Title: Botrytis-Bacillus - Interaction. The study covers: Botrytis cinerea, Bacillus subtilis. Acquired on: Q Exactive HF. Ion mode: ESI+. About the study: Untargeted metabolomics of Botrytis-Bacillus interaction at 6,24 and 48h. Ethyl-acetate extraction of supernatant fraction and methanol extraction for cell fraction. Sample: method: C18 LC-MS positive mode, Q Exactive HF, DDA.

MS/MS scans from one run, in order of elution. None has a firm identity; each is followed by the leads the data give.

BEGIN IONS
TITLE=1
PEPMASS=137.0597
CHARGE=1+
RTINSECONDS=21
55.019 37 C3H3O+ loss of C5H6O
56.966 17
67.055 13 C5H7+ loss of C3H2O2
73.029 21 C3H5O2+ loss of C5H4
81.071 43 C6H9+ loss of C2O2
91.055 100 C7H7+ loss of CH2O2
93.070 45 C7H9+ loss of CO2
94.041 11 C6H6O+•
95.049 47 C6H7O+ loss of C2H2O
95.086 40
105.034 78 C7H5O+ loss of CH4O
109.065 13 C7H9O+ loss of CO
110.034 18
119.035 23
END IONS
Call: C8H9O2+; most likely C8H8O2 as [M+H]+. No structure assigned. Confidence 0.77.

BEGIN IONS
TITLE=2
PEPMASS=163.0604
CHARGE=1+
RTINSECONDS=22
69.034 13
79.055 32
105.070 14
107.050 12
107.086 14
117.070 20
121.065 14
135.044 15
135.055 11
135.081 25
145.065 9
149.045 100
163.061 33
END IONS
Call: Likely siloxane background ion. Confidence 0.95.

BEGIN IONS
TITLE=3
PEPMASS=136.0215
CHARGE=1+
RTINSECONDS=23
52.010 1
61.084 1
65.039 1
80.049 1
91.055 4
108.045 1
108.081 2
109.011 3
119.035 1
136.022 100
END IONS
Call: Tentative composition C7H6NS+. A better scan would help confirm this.

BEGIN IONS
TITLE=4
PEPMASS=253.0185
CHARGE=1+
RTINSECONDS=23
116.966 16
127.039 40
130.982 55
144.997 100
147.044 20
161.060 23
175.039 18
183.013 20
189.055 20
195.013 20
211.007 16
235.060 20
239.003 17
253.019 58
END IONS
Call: Losses from the precursor: C2H2O to 211.007. By mass alone: 127.039 C6H7O3+. No formula scored well. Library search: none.

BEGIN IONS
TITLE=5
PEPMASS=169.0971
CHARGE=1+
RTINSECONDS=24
70.066 92 C4H8N+ loss of C4H5NO2
72.045 9 C3H6NO+ loss of C5H7NO
96.081 4 C6H10N+ loss of C2H3NO2
98.060 20 C5H8NO+ loss of C3H5NO
123.044 7 C7H7O2+ loss of CH6N2
125.107 3
130.982 3
133.028 4
141.102 9 C7H13N2O+ loss of CO
151.039 3
169.097 100 C8H13N2O2+ precursor
END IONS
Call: [M+H]+ of C8H12N2O2; best candidate, uncertain: Cyclo(-Ala-Pro), CC1N=C(O)C2CCCN2C1=O. Class: Carboxylic acids and derivatives. Confidence 0.70.
Chance of each structure for C8H12N2O2 [M+H]+: Cyclo(-Ala-Pro), CC1N=C(O)C2CCCN2C1=O 0.70; none of these 0.30

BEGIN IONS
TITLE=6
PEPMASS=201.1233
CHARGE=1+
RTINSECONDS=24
60.045 55 C2H6NO+
86.097 100 C5H12N+
87.056 9 C3H7N2O+
113.060 10 C6H9O2+ loss of C3H8N2O
114.091 13 C6H12NO+ loss of C3H5NO2
127.039 13 C6H7O3+ loss of C3H10N2
128.107 15 C7H14NO+ loss of C2H3NO2
141.055 19 C7H9O3+ loss of C2H8N2
153.103 21 C8H13N2O+ loss of CH4O2
155.117 11 C8H15N2O+ loss of CH2O2
156.102 9 C8H14NO2+ loss of CH3NO
173.129 32 C8H17N2O2+ loss of CO
183.113 13 C9H15N2O2+ loss of H2O
201.123 42 C9H17N2O3+ precursor
END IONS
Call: C9H17N2O3+; most likely C9H16N2O3 as [M+H]+. No structure assigned. Class: Carboxylic acids and derivatives. Confidence 0.87.
Chance of each structure: CC(C)CC1N=C(O)C(CO)N=C1O as [M+H]+ 0.30; Cyclo-(Ile-Ser), CCC(C)C1NC(=O)C(CO)NC1=O as [M+H]+ 0.14; Serylleucine, CC(C)CC(NC(=O)C(N)CO)C(=O)O as [M+H-H2O]+ 0.05; none of these 0.51

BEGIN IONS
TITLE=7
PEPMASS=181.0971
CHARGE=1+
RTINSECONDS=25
70.066 11 C4H8N+
84.045 3 C4H6NO+ loss of C5H7NO
107.050 3 C7H7O+ loss of C2H6N2O
111.044 3 C6H7O2+ loss of C3H6N2
115.971 3
125.071 15 C6H9N2O+ loss of C3H4O
129.985 2
135.044 4 C8H7O2+ loss of CH6N2
144.001 3
153.102 9 C8H13N2O+ loss of CO
153.138 4
158.017 18
163.037 3
181.097 100 C9H13N2O2+ precursor
END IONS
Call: Tentative composition C9H13N2O2+. Confidence 0.68.

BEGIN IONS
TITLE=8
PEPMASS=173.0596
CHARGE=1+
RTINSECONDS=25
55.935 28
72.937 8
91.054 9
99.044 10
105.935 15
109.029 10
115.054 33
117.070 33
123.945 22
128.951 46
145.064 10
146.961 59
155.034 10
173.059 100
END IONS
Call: Tentative composition C11H9O2+. Some main peaks are unassigned, so the spectrum may be mixed.
